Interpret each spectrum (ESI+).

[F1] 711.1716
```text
179.810 (7);
259.060 (100) (C14H11O5+);
259.085 (10);
299.055 (15) (C16H11O6+);
333.839 (8);
333.875 (14);
333.927 (8);
379.080 (20) (C21H15O7+);
407.077 (69) (C22H15O8+);
421.092 (50) (C23H17O8+);
421.256 (9);
541.114 (10) (C30H21O10+);
559.125 (11) (C30H23O11+);
711.167 (25) (C38H31O14+ precursor)
```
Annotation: Best ion formula, uncertain: C38H31O14+. Confidence 0.51. Retention 120 s.

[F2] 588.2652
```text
85.029 (2);
127.039 (3);
131.050 (7) (C9H7O+);
137.060 (15) (C8H9O2+);
163.075 (31) (C10H11O2+);
167.070 (3);
177.055 (2);
179.070 (7) (C10H11O3+);
193.086 (21) (C11H13O3+);
209.081 (4) (C11H13O4+);
211.097 (100) (C11H15O4+);
213.112 (3);
341.139 (10);
373.166 (5)
```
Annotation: [M+NH4]+ of C27H38O13; a weak lead is COc1cc(C(O)C(CO)Oc2c(OC)cc(CCCO)cc2OC)ccc1OC1OC(CO)C(O)C(O)C1O or something close to it. Class: Lignan glycosides. Confidence 0.51. Retention 257 s.

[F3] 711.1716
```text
259.060 (100) (C14H11O5+);
271.060 (6) (C15H11O5+);
299.055 (12) (C16H11O6+);
301.070 (6) (C16H13O6+);
333.874 (9);
379.083 (24) (C21H15O7+);
393.098 (5) (C22H17O7+);
403.081 (4);
407.076 (67) (C22H15O8+);
419.076 (5) (C23H15O8+);
421.092 (57) (C23H17O8+);
541.112 (11) (C30H21O10+);
559.124 (12) (C30H23O11+);
711.166 (31) (C38H31O14+ precursor)
```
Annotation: Best ion formula, uncertain: C38H31O14+. Confidence 0.51. Retention 117 s.

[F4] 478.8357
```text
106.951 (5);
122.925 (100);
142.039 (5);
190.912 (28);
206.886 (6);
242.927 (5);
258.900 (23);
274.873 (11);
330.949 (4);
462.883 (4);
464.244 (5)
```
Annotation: Reads as inorganic or metal-containing ion. Confidence 0.80. Retention 107 s.

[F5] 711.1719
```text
259.060 (100) (C14H11O5+);
271.061 (6) (C15H11O5+);
299.056 (16) (C16H11O6+);
315.689 (4);
379.081 (21) (C21H15O7+);
407.077 (69) (C22H15O8+);
419.077 (11) (C23H15O8+);
421.093 (51) (C23H17O8+);
510.997 (4);
526.719 (4);
541.113 (11) (C30H21O10+);
559.125 (10) (C30H23O11+);
615.180 (4);
711.162 (26)
```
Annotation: Best ion formula, uncertain: C38H31O14+. Confidence 0.51. Retention 118 s.

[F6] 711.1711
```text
258.052 (3);
259.060 (100) (C14H11O5+);
271.060 (5) (C15H11O5+);
299.055 (12) (C16H11O6+);
301.071 (7) (C16H13O6+);
379.082 (28) (C21H15O7+);
393.097 (5) (C22H17O7+);
403.080 (7) (C23H15O7+);
407.076 (74) (C22H15O8+);
419.077 (8) (C23H15O8+);
421.092 (65) (C23H17O8+);
541.115 (14) (C30H21O10+);
559.126 (15) (C30H23O11+);
711.168 (34) (C38H31O14+ precursor)
```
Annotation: Best ion formula, uncertain: C38H31O14+. Confidence 0.51. Retention 218 s.

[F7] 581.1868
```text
107.050 (33) (C7H7O+);
353.103 (49) (C20H17O6+);
383.113 (45) (C21H19O7+);
395.112 (61);
407.111 (55);
413.123 (33) (C22H21O8+);
419.111 (63) (C24H19O7+);
431.134 (100) (C22H23O9+);
449.124 (59) (C25H21O8+);
461.127 (50) (C19H25O13+);
467.137 (37);
479.136 (36) (C26H23O9+);
485.145 (36) (C25H25O10+ (loss of C2H8O4));
497.146 (56) (C26H25O10+ (loss of CH8O4))
```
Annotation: Ion C27H33O14+, likely [M+H]+ of C27H32O14; structure open. Confidence 0.80. Retention 263 s.
Ranked candidates for C27H34O15 [M+H-H2O]+: Phloretin + C-Hex, C-Hex, O=C(CCc1ccc(O)cc1)c1c(O)c(C2OC(CO)C(O)C(O)C2O)c(O)c(C2OC(CO)C(O)C(O)C2O)c1O, p=0.10; other, p=0.90

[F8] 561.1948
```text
63.021 (2);
96.868 (2);
199.926 (2);
201.037 (9) (C6H10NaO6+);
203.054 (10) (C6H12NaO6+);
232.071 (11) (C11H13NaO4+•);
233.078 (6) (C11H14NaO4+);
307.110 (2);
328.745 (2);
351.104 (3) (C15H20NaO8+);
561.194 (100) (C26H34NaO12+ precursor)
```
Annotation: [M+Na]+ of C26H34O12; a weak lead is COc1ccc(C(OC2OC(CO)C(O)C(O)C2O)C(CO)Oc2ccc(C=CCO)cc2OC)cc1O or something close to it. Confidence 0.70. Retention 255 s.

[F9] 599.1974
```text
107.050 (100) (C7H7O+ hydroxybenzyl);
301.071 (29) (C16H13O6+);
329.103 (41) (C18H17O6+);
341.102 (41) (C19H17O6+);
353.102 (71);
365.102 (47);
383.113 (66);
395.113 (87);
407.113 (71);
419.112 (56) (C24H19O7+);
431.134 (70) (C22H23O9+);
449.123 (46) (C25H21O8+);
461.125 (38);
497.144 (41) (C26H25O10+)
```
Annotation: Likely Phloretin + C-Hex, C-Hex, O=C(CCc1ccc(O)cc1)c1c(O)c(C2OC(CO)C(O)C(O)C2O)c(O)c(C2OC(CO)C(O)C(O)C2O)c1O (C27H34O15, [M+H]+). Class: Linear 1,3-diarylpropanoids. Confidence 0.75. Retention 261 s.
Ranked candidates for C27H34O15 [M+H]+: Phloretin + C-Hex, C-Hex, O=C(CCc1ccc(O)cc1)c1c(O)c(C2OC(CO)C(O)C(O)C2O)c(O)c(C2OC(CO)C(O)C(O)C2O)c1O, p=0.75; O=C(CCc1cc(C2OC(CO)C(O)C(O)C2O)c(O)c(C2OC(CO)C(O)C(O)C2O)c1)c1c(O)cc(O)cc1O, p=0.04; other, p=0.21

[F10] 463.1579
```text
205.047 (17) (C9H10NaO4+);
266.076 (13) (C11H15NaO6+•);
267.084 (2) (C11H16NaO6+);
299.224 (2);
333.802 (2);
333.840 (6);
463.158 (100) (C21H28NaO10+ precursor)
```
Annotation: [M+Na]+ of C21H28O10; best candidate, uncertain: COc1cc(C(O)C(CO)Oc2c(OC)cc(C(O)C(O)CO)cc2OC)ccc1O. Confidence 0.59. Retention 214 s.
Ranked candidates for C21H28O10 [M+Na]+: COc1cc(C(O)C(CO)Oc2c(OC)cc(C(O)C(O)CO)cc2OC)ccc1O, p=0.59; other, p=0.41

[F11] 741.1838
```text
123.044 (19) (C7H7O2+);
127.039 (17) (C6H7O3+);
163.039 (37) (C9H7O3+);
179.034 (83) (C9H7O4+);
247.060 (62) (C13H11O5+);
289.070 (100) (C15H13O6+ from *c1c(O)cc(O)c2c1OC(c1ccc(O)c(O)c1)C(O)C2);
313.072 (15) (C17H13O6+);
327.051 (16) (C17H11O7+);
341.065 (17) (C18H13O7+);
409.093 (18) (C22H17O8+);
433.094 (16) (C24H17O8+);
437.088 (24) (C23H17O9+);
451.102 (27) (C24H19O9+);
571.124 (18) (C31H23O11+)
```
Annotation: Likely cinchonain IIa, O=C1CC(c2ccc(O)c(O)c2)c2c(cc(O)c3c2OC(c2ccc(O)c(O)c2)C(O)C3c2c(O)cc(O)c3c2OC(c2ccc(O)c(O)c2)C(O)C3)O1 (C39H32O15, [M+H]+). Class: Flavonoids. Confidence 0.74. Retention 261 s.
Ranked candidates for C39H32O15 [M+H]+: cinchonain IIa, O=C1CC(c2ccc(O)c(O)c2)c2c(cc(O)c3c2OC(c2ccc(O)c(O)c2)C(O)C3c2c(O)cc(O)c3c2OC(c2ccc(O)c(O)c2)C(O)C3)O1, p=0.74; other, p=0.26

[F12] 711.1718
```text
259.061 (100) (C14H11O5+);
271.061 (6) (C15H11O5+);
299.055 (12) (C16H11O6+);
333.859 (10);
333.896 (13);
365.067 (6) (C20H13O7+);
379.083 (28) (C21H15O7+);
407.077 (73) (C22H15O8+);
419.078 (9) (C23H15O8+);
421.092 (62) (C23H17O8+);
421.280 (7);
541.113 (13) (C30H21O10+);
559.125 (11) (C30H23O11+);
711.162 (28)
```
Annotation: Best ion formula, uncertain: C38H31O14+. Confidence 0.51. Retention 119 s.

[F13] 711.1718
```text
259.060 (100) (C14H11O5+);
271.063 (7);
299.055 (12) (C16H11O6+);
333.841 (14);
379.081 (30) (C21H15O7+);
393.097 (6) (C22H17O7+);
407.076 (70) (C22H15O8+);
419.078 (7) (C23H15O8+);
421.092 (52) (C23H17O8+);
421.177 (7);
541.112 (22) (C30H21O10+);
559.120 (12) (C37H19O6+);
670.425 (6);
711.170 (27) (C38H31O14+ precursor)
```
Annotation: Best ion formula, uncertain: C38H31O14+. Confidence 0.51. Retention 217 s.

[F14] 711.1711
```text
259.060 (100) (C14H11O5+);
271.060 (4) (C15H11O5+);
299.056 (14) (C16H11O6+);
301.071 (6) (C16H13O6+);
375.086 (3);
379.081 (27) (C21H15O7+);
393.096 (5) (C22H17O7+);
403.081 (4) (C23H15O7+);
407.076 (77) (C22H15O8+);
419.079 (7);
421.092 (61) (C23H17O8+);
541.115 (11) (C30H21O10+);
559.125 (12) (C30H23O11+);
711.167 (30) (C38H31O14+ precursor)
```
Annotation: Best ion formula, uncertain: C38H31O14+. Confidence 0.51. Retention 116 s.

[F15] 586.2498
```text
85.051 (4);
89.981 (4);
93.034 (7) (C6H5O+);
149.060 (10) (C9H9O2+);
177.055 (18) (C10H9O3+);
179.070 (4) (C10H11O3+);
181.086 (17) (C10H13O3+);
186.821 (4);
193.086 (4) (C11H13O3+);
209.081 (100) (C11H13O4+);
211.096 (4) (C11H15O4+);
333.826 (4);
333.862 (9);
333.897 (4)
```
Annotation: [M+NH4]+ of C27H36O13; a weak lead is Citrusin B, COc1cc(C(O)C(CO)Oc2c(OC)cc(C=CCO)cc2OC)ccc1OC1OC(CO)C(O)C(O)C1O or something close to it. Confidence 0.52. Retention 267 s.
Ranked candidates for C27H36O13 [M+NH4]+: Citrusin B, COc1cc(C(O)C(CO)Oc2c(OC)cc(C=CCO)cc2OC)ccc1OC1OC(CO)C(O)C(O)C1O, p=0.30; Guaiacylglycerol beta-sinapyl ether 7-O-glucoside, COc1cc(C(OC2OC(CO)C(O)C(O)C2O)C(CO)Oc2c(OC)cc(C=CCO)cc2OC)ccc1O, p=0.11; COc1cc(C(O)C(CO)Oc2c(OC)cc(C=CCOC3OC(CO)C(O)C(O)C3O)cc2OC)ccc1O, p=0.03; other, p=0.56

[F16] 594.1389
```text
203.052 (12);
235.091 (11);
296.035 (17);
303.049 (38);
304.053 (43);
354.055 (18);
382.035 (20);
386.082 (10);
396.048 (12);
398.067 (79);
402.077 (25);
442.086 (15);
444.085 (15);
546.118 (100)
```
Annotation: Candidate ion formulas, none certain: C25H28N3O12S+ 0.17. Retention 249 s.

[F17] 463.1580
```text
82.926 (3);
191.782 (3);
205.047 (17) (C9H10NaO4+);
266.076 (12) (C11H15NaO6+•);
267.085 (4) (C11H16NaO6+);
271.111 (3) (C20H15O+);
333.843 (11);
421.157 (3);
463.158 (100) (C21H28NaO10+ precursor)
```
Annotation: [M+Na]+ of C21H28O10; best candidate, uncertain: COc1cc(C(O)C(CO)Oc2c(OC)cc(C(O)C(O)CO)cc2OC)ccc1O. Confidence 0.56. Retention 214 s.
Ranked candidates for C21H28O10 [M+Na]+: COc1cc(C(O)C(CO)Oc2c(OC)cc(C(O)C(O)CO)cc2OC)ccc1O, p=0.56; other, p=0.44

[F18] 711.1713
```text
127.853 (5);
163.040 (11) (C9H7O3+);
259.060 (100) (C14H11O5+);
299.055 (15) (C16H11O6+);
379.080 (20) (C21H15O7+);
403.084 (8);
407.077 (59) (C22H15O8+);
419.078 (7) (C23H15O8+);
421.092 (46) (C23H17O8+);
541.110 (11);
558.958 (6);
559.123 (8) (C30H23O11+);
711.167 (26) (C38H31O14+ precursor)
```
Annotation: Best ion formula, uncertain: C38H31O14+. Confidence 0.51. Retention 221 s.

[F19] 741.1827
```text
123.044 (10) (C7H7O2+);
137.023 (12) (C7H5O3+);
163.039 (40) (C9H7O3+);
179.034 (78) (C9H7O4+);
247.059 (24) (C13H11O5+);
289.071 (100) (C15H13O6+ from *c1c(O)cc(O)c2c1OC(c1ccc(O)c(O)c1)C(O)C2);
313.071 (12) (C17H13O6+);
315.049 (11) (C16H11O7+);
327.052 (10) (C17H11O7+);
341.065 (16) (C18H13O7+);
409.093 (22) (C22H17O8+);
433.092 (26) (C24H17O8+);
437.086 (11) (C23H17O9+);
451.101 (29) (C24H19O9+)
```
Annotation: Likely cinchonain IIa, O=C1CC(c2ccc(O)c(O)c2)c2c(cc(O)c3c2OC(c2ccc(O)c(O)c2)C(O)C3c2c(O)cc(O)c3c2OC(c2ccc(O)c(O)c2)C(O)C3)O1 (C39H32O15, [M+H]+). Class: Flavonoids. Confidence 0.75. Retention 262 s.
Ranked candidates for C39H32O15 [M+H]+: cinchonain IIa, O=C1CC(c2ccc(O)c(O)c2)c2c(cc(O)c3c2OC(c2ccc(O)c(O)c2)C(O)C3c2c(O)cc(O)c3c2OC(c2ccc(O)c(O)c2)C(O)C3)O1, p=0.75; other, p=0.25

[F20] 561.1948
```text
126.028 (2);
201.037 (11) (C6H10NaO6+);
203.053 (13) (C6H12NaO6+);
227.119 (2);
232.071 (13) (C11H13NaO4+•);
233.079 (5) (C11H14NaO4+);
237.934 (2);
319.935 (2);
351.116 (2);
391.444 (2);
406.905 (2);
420.852 (2);
547.358 (2);
561.195 (100) (C26H34NaO12+ precursor)
```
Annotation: [M+Na]+ of C26H34O12; a weak lead is COc1ccc(C(OC2OC(CO)C(O)C(O)C2O)C(CO)Oc2ccc(C=CCO)cc2OC)cc1O or something close to it. Confidence 0.69. Retention 254 s.

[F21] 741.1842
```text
123.044 (17) (C7H7O2+);
137.023 (13) (C7H5O3+);
139.039 (13) (C7H7O3+);
163.039 (41) (C9H7O3+);
179.034 (95) (C9H7O4+);
247.060 (20) (C13H11O5+);
289.071 (100) (C15H13O6+ from *c1c(O)cc(O)c2c1OC(c1ccc(O)c(O)c1)C(O)C2);
341.066 (13) (C18H13O7+);
391.082 (11) (C22H15O7+);
409.091 (20) (C22H17O8+);
433.093 (24) (C24H17O8+);
437.086 (11) (C23H17O9+);
451.103 (36) (C24H19O9+);
571.125 (22) (C31H23O11+)
```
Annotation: Likely cinchonain IIa, O=C1CC(c2ccc(O)c(O)c2)c2c(cc(O)c3c2OC(c2ccc(O)c(O)c2)C(O)C3c2c(O)cc(O)c3c2OC(c2ccc(O)c(O)c2)C(O)C3)O1 (C39H32O15, [M+H]+). Class: Flavonoids. Confidence 0.75. Retention 250 s.
Ranked candidates for C39H32O15 [M+H]+: cinchonain IIa, O=C1CC(c2ccc(O)c(O)c2)c2c(cc(O)c3c2OC(c2ccc(O)c(O)c2)C(O)C3c2c(O)cc(O)c3c2OC(c2ccc(O)c(O)c2)C(O)C3)O1, p=0.75; other, p=0.25

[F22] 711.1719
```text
259.060 (100) (C14H11O5+);
271.061 (7) (C15H11O5+);
299.055 (16) (C16H11O6+);
333.875 (7);
333.912 (6);
379.080 (30) (C21H15O7+);
403.082 (6) (C23H15O7+);
407.076 (78) (C22H15O8+);
419.076 (10) (C23H15O8+);
421.092 (57) (C23H17O8+);
421.273 (5);
541.112 (10) (C30H21O10+);
559.122 (13) (C30H23O11+);
711.163 (31) (C38H31O14+ precursor)
```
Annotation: Best ion formula, uncertain: C38H31O14+. Confidence 0.51. Retention 118 s.

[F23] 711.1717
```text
259.060 (100) (C14H11O5+);
299.055 (11) (C16H11O6+);
301.069 (5);
333.856 (8);
333.894 (11);
379.080 (23) (C21H15O7+);
407.077 (66) (C22H15O8+);
419.079 (7) (C23H15O8+);
421.092 (44) (C23H17O8+);
421.296 (5);
541.113 (14) (C30H21O10+);
550.802 (5);
559.123 (10) (C30H23O11+);
711.171 (19) (C38H31O14+ precursor)
```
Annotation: Best ion formula, uncertain: C38H31O14+. Confidence 0.51. Retention 120 s.

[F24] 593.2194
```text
112.013 (1);
113.021 (1) (C3H6NaO3+);
185.042 (2) (C6H10NaO5+);
201.037 (7) (C6H10NaO6+);
202.060 (1);
203.053 (11) (C6H12NaO6+);
211.097 (1);
234.086 (16) (C11H15NaO4+•);
235.094 (11) (C11H16NaO4+);
381.116 (2) (C16H22NaO9+);
383.147 (16) (C20H24NaO6+);
413.157 (3) (C21H26NaO7+);
431.167 (1) (C21H28NaO8+);
593.220 (100) (C27H38NaO13+ precursor)
```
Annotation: [M+Na]+ of C27H38O13; a weak lead is Rourinoside, COc1cc(C(OC2OC(CO)C(O)C(O)C2O)C(CO)Oc2c(OC)cc(CCCO)cc2OC)ccc1O or something close to it. Class: Lignan glycosides. Confidence 0.52. Retention 267 s.
Ranked candidates for C27H38O13 [M+Na]+: Rourinoside, COc1cc(C(OC2OC(CO)C(O)C(O)C2O)C(CO)Oc2c(OC)cc(CCCO)cc2OC)ccc1O, p=0.42; other, p=0.58

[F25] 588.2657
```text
84.012 (3);
85.029 (4) (C4H5O2+);
87.922 (3);
127.039 (6) (C6H7O3+);
131.049 (7) (C9H7O+);
137.060 (17) (C8H9O2+);
163.075 (31) (C10H11O2+);
179.070 (5) (C10H11O3+);
193.086 (30) (C11H13O3+);
211.096 (100) (C11H15O4+);
228.207 (4);
309.251 (4);
341.139 (12);
373.162 (5)
```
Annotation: [M+NH4]+ of C27H38O13; a weak lead is COc1cc(C(O)C(CO)Oc2c(OC)cc(CCCO)cc2OC)ccc1OC1OC(CO)C(O)C(O)C1O or something close to it. Class: Lignan glycosides. Confidence 0.51. Retention 260 s.

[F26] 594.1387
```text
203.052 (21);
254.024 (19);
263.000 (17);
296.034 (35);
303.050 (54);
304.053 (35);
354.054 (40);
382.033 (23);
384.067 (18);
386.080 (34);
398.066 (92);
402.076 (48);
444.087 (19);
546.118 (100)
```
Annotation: Candidate ion formulas, none certain: C25H28N3O12S+ 0.10. Retention 248 s.

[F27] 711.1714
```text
112.017 (4);
132.887 (4);
258.052 (4);
259.060 (100) (C14H11O5+);
271.060 (7) (C15H11O5+);
299.056 (14) (C16H11O6+);
301.071 (6) (C16H13O6+);
379.082 (26) (C21H15O7+);
407.076 (66) (C22H15O8+);
419.075 (11) (C23H15O8+);
421.092 (60) (C23H17O8+);
541.114 (11) (C30H21O10+);
559.125 (13) (C30H23O11+);
711.170 (33) (C38H31O14+ precursor)
```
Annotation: Best ion formula, uncertain: C38H31O14+. Confidence 0.51. Retention 220 s.

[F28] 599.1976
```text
107.050 (100) (C7H7O+ hydroxybenzyl);
259.061 (33) (C14H11O5+);
329.101 (40) (C18H17O6+);
341.103 (36) (C19H17O6+);
353.103 (59);
365.100 (32);
383.113 (61);
395.113 (72);
407.114 (56);
419.113 (55) (C24H19O7+);
431.135 (65) (C22H23O9+);
449.122 (40) (C25H21O8+);
479.135 (35) (C26H23O9+);
497.144 (34) (C26H25O10+)
```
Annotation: Likely Phloretin + C-Hex, C-Hex, O=C(CCc1ccc(O)cc1)c1c(O)c(C2OC(CO)C(O)C(O)C2O)c(O)c(C2OC(CO)C(O)C(O)C2O)c1O (C27H34O15, [M+H]+). Class: Linear 1,3-diarylpropanoids. Confidence 0.74. Retention 261 s.
Ranked candidates for C27H34O15 [M+H]+: Phloretin + C-Hex, C-Hex, O=C(CCc1ccc(O)cc1)c1c(O)c(C2OC(CO)C(O)C(O)C2O)c(O)c(C2OC(CO)C(O)C(O)C2O)c1O, p=0.74; O=C(CCc1cc(C2OC(CO)C(O)C(O)C2O)c(O)c(C2OC(CO)C(O)C(O)C2O)c1)c1c(O)cc(O)cc1O, p=0.04; other, p=0.22

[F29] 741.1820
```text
123.044 (15) (C7H7O2+);
139.039 (10) (C7H7O3+);
163.039 (44) (C9H7O3+);
179.034 (98) (C9H7O4+);
247.061 (21) (C13H11O5+);
289.071 (100) (C15H13O6+ from *c1c(O)cc(O)c2c1OC(c1ccc(O)c(O)c1)C(O)C2);
339.050 (10) (C18H11O7+);
341.065 (15) (C18H13O7+);
391.080 (15) (C22H15O7+);
409.092 (25) (C22H17O8+);
433.092 (28) (C24H17O8+);
437.087 (12) (C23H17O9+);
451.102 (36) (C24H19O9+);
571.121 (20) (C31H23O11+)
```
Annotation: Likely cinchonain IIa, O=C1CC(c2ccc(O)c(O)c2)c2c(cc(O)c3c2OC(c2ccc(O)c(O)c2)C(O)C3c2c(O)cc(O)c3c2OC(c2ccc(O)c(O)c2)C(O)C3)O1 (C39H32O15, [M+H]+). Class: Flavonoids. Confidence 0.75. Retention 251 s.
Ranked candidates for C39H32O15 [M+H]+: cinchonain IIa, O=C1CC(c2ccc(O)c(O)c2)c2c(cc(O)c3c2OC(c2ccc(O)c(O)c2)C(O)C3c2c(O)cc(O)c3c2OC(c2ccc(O)c(O)c2)C(O)C3)O1, p=0.75; other, p=0.25

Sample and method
Source: Geranium maculatum
Acquired on: Orbitrap Fusion
Material: stem
Setting: botanical garden, adult live plants
Study: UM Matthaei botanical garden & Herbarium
